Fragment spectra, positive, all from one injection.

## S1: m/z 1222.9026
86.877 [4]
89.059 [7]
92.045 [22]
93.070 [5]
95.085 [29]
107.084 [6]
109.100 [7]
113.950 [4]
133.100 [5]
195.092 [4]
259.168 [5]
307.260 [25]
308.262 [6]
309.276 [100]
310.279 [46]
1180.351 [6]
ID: C66H128NO18+; most likely C33H62O9 as [2M+NH4]+. No structure assigned. This ion alone may not settle the call. Confidence 0.88. tR 1208 s.
Peak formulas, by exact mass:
  93.070: C7H9+
  95.085: C7H11+
  107.084: C8H11+
  109.100: C8H13+
  133.100: C10H13+
  259.168: C17H23O2+
  307.260: C20H35O2+
  309.276: C20H37O2+

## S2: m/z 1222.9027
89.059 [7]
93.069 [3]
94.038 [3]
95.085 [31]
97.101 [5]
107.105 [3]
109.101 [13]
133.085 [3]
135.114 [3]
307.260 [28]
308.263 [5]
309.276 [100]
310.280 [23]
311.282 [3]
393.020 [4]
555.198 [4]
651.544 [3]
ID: C66H128NO18+; most likely C33H62O9 as [2M+NH4]+. No structure assigned. This ion alone may not settle the call. Confidence 0.88. tR 1206 s.
Peak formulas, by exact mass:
  95.085: C7H11+
  97.101: C7H13+
  109.101: C8H13+
  307.260: C20H35O2+
  309.276: C20H37O2+

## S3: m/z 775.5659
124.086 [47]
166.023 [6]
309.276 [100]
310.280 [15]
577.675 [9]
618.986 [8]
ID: By mass alone: 166.023 C6H4N3O3+, 124.086 C6H10N3+. tR 1206 s.

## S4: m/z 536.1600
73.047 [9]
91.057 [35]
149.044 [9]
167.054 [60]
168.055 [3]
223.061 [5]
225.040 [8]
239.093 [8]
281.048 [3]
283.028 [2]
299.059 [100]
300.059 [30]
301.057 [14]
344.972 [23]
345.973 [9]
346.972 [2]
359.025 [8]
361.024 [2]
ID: Likely siloxane background ion. Confidence 0.95. tR 1205 s.

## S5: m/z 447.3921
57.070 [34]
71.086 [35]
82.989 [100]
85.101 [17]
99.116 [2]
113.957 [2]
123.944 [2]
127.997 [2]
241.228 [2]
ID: C26H56O3P+; most likely C26H55O3P as [M+H]+. No structure assigned. Confidence 0.88. tR 1207 s.
Peak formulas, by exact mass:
  57.070: C4H9+
  71.086: C5H11+
  82.989: H4O3P+
  85.101: C6H13+
Chance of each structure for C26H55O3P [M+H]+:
  30% ditridecyl hydrogen phosphite, CCCCCCCCCCCCCOP(O)OCCCCCCCCCCCCC
  7% bis(11-methyldodecyl) hydrogen phosphite, CC(C)CCCCCCCCCCOP(O)OCCCCCCCCCCC(C)C
  4% octyl bis(3,5,5-trimethylhexyl) phosphite, CCCCCCCCOP(OCCC(C)CC(C)(C)C)OCCC(C)CC(C)(C)C
  4% decyl dioctyl phosphite, CCCCCCCCCCOP(OCCCCCCCC)OCCCCCCCC
  3% CC(C)CCCCCCCOP(OCCCCCC(C)C)OCCCCCC(C)C (in silico)
  52% none of these

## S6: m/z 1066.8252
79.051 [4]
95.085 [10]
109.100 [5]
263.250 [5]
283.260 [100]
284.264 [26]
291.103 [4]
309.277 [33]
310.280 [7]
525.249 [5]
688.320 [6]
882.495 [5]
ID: C58H116NO15+; most likely C58H112O15 as [M+NH4]+. No structure assigned. Confidence 0.72. tR 1207 s.
Peak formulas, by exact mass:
  95.085: C7H11+
  109.100: C8H13+
  283.260: C18H35O2+
  309.277: C20H37O2+
Chance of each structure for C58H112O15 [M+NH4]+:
  18% CCCCCCCCC=CCCCCCCCC(=O)OCCOCCOCCOCCOCCOCCOCCOCCOCCOCCOCCOCCOC(=O)CCCCCCCCCCCCCCC (in silico)
  82% none of these

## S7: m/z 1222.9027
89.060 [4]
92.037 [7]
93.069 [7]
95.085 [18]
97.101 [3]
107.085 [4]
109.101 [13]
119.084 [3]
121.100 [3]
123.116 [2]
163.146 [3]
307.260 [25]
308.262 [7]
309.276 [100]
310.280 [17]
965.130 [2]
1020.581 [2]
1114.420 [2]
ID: C66H128NO18+; most likely C33H62O9 as [2M+NH4]+. No structure assigned. This ion alone may not settle the call. Confidence 0.88. tR 1207 s.
Peak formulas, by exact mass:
  93.069: C7H9+
  95.085: C7H11+
  109.101: C8H13+
  309.276: C20H37O2+

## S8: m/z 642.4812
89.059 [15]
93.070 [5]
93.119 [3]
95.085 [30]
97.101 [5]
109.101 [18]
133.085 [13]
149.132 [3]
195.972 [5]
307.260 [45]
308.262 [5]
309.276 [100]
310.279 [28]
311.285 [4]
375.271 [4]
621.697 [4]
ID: By mass alone: 109.101 C8H13+, 97.101 C7H13+, 95.085 C7H11+, 93.070 C7H9+, 89.059 C4H9O2+. tR 1206 s.

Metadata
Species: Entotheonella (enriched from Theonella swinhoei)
Acquired on: Q Exactive
Study: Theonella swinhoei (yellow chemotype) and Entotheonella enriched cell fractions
